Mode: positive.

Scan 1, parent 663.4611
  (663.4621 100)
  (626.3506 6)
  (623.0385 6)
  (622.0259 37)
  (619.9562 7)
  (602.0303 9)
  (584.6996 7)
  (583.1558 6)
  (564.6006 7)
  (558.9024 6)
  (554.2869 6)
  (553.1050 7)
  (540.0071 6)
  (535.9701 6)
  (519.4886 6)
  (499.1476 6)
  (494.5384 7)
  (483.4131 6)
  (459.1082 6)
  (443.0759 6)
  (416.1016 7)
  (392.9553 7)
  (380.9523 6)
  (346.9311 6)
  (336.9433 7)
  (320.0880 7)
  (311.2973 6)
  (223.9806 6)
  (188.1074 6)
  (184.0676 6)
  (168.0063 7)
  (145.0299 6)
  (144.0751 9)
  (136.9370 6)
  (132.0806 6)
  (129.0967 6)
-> Small ions: 144.0751 C5H10N3O2+, 132.0806 C9H10N+. Retention time: 9.8 min.

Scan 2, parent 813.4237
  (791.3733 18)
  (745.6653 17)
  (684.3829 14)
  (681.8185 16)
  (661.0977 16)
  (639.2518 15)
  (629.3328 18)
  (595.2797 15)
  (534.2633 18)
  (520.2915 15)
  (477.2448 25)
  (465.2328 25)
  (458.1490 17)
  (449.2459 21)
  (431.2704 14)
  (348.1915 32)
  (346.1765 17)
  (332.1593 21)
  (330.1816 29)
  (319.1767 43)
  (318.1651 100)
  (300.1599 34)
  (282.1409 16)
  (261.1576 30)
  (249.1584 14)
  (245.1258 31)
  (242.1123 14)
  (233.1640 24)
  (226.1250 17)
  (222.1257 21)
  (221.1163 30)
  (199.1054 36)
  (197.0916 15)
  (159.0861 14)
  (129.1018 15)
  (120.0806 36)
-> Neutral losses: C5H7NO3 to 684.3829. Small ions: 120.0806 C8H10N+. Retention time: 4.7 min.

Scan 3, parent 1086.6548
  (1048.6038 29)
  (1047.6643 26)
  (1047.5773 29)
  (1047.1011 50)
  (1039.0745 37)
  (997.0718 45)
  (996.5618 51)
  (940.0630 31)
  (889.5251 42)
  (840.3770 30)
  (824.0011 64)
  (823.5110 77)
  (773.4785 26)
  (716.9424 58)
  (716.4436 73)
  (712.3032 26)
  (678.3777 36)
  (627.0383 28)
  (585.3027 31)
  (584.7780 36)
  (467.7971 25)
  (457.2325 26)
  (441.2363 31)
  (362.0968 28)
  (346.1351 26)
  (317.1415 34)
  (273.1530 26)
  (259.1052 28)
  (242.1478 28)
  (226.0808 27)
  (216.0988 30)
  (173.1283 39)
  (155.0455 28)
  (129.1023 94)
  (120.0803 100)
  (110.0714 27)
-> Small ions: 120.0803 C8H10N+. Retention time: 6.8 min.

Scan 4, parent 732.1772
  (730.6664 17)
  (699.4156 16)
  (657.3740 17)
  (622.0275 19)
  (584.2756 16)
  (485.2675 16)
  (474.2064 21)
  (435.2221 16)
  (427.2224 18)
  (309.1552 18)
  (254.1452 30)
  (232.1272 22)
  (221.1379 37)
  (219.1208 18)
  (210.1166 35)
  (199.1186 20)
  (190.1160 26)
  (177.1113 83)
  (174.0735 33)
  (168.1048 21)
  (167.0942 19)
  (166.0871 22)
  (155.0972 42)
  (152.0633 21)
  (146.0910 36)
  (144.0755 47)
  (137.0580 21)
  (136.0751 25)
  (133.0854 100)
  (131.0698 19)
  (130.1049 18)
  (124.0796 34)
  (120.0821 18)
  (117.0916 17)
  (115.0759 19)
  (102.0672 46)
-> Small ions: 146.0910 C5H12N3O2+, 144.0755 C5H10N3O2+, 117.0916 C6H13O2+, 115.0759 C6H11O2+. Retention time: 6.1 min.

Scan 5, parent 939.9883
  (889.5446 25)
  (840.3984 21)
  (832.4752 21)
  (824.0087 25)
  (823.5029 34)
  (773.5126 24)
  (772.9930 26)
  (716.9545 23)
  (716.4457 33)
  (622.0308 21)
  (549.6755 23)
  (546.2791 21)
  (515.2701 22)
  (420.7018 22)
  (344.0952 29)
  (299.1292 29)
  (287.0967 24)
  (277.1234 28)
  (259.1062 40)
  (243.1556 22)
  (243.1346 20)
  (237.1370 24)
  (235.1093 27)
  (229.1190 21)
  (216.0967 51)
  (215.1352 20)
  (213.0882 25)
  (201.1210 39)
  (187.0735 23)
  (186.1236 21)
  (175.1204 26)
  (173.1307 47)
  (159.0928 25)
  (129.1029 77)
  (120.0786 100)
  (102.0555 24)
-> Small ions: 129.1029 C6H13N2O+, 102.0555 C4H8NO2+. Retention time: 7.1 min.

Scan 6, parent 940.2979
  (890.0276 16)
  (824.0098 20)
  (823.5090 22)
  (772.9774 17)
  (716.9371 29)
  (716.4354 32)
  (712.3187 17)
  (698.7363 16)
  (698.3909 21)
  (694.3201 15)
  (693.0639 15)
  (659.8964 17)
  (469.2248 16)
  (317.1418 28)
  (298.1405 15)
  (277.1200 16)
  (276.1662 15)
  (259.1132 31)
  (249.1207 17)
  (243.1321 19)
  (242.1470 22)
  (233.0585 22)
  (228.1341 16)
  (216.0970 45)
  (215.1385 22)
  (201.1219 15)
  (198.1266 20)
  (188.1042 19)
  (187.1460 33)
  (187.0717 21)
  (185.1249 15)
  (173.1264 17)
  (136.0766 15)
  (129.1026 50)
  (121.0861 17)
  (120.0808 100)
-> Small ions: 136.0766 C8H10NO+, 120.0808 C8H10N+. Retention time: 6.8 min.

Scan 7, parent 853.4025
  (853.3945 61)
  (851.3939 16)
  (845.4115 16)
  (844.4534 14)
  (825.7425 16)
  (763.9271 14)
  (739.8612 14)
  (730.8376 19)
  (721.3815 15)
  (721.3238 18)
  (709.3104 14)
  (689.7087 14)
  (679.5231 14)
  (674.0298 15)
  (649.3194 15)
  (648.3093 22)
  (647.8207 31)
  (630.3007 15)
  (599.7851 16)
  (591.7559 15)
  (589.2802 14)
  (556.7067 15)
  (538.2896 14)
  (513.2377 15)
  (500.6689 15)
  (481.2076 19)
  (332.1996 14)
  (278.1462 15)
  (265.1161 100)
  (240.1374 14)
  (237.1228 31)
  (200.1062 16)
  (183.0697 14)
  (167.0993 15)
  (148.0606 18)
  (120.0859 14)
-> Best ion formula, uncertain: C48H60NaO12+. What was isolated is the M+2 isotope of that ion. Retention time: 4.5 min.

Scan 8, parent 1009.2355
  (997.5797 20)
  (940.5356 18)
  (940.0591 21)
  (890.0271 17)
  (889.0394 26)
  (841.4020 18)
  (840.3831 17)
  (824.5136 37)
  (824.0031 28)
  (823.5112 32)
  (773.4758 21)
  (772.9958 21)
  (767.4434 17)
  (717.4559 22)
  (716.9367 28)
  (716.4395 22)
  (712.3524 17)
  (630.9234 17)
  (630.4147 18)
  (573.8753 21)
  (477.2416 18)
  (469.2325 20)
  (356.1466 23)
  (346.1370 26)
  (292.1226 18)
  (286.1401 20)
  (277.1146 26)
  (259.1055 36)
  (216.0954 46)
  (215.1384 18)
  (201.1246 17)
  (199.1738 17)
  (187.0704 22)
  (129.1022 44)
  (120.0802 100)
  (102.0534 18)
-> Small ions: 120.0802 C8H10N+, 102.0534 C4H8NO2+. Retention time: 6.8 min.

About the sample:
Species: Homo sapiens
Mass spectrometer: maXis
Preparation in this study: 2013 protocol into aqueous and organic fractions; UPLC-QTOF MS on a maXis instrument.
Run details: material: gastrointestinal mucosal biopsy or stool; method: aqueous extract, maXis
Study: Human dataset
Accession: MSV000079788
